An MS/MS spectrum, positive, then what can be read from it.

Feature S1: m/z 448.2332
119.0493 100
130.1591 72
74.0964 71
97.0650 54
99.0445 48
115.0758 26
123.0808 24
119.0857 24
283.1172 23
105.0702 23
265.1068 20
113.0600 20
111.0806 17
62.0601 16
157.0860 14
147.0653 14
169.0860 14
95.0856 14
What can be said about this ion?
Tentative composition C24H34NO7+. A better scan would help confirm this. Confidence 0.59. Observed at 6.2 min.
Peak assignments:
  283.1172 C14H19O6+ loss of C10H15NO
  265.1068 C14H17O5+ loss of C10H17NO2
  169.0860 C9H13O3+
  157.0860 C8H13O3+
  147.0653 C6H11O4+
  123.0808 C8H11O+
  119.0857 C9H11+
  119.0493 C8H7O+
  115.0758 C6H11O2+
  113.0600 C6H9O2+
  111.0806 C7H11O+
  105.0702 C8H9+
  99.0445 C5H7O2+
  97.0650 C6H9O+
  95.0856 C7H11+

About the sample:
Study organism: Cyanobacteria
Mass spectrometer: Q Exactive
Study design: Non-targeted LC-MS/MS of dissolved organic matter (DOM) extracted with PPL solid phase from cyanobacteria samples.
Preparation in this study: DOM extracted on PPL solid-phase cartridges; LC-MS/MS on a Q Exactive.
Material: dissolved organic matter PPL extract
Extract: PPL solid phase extraction
Project: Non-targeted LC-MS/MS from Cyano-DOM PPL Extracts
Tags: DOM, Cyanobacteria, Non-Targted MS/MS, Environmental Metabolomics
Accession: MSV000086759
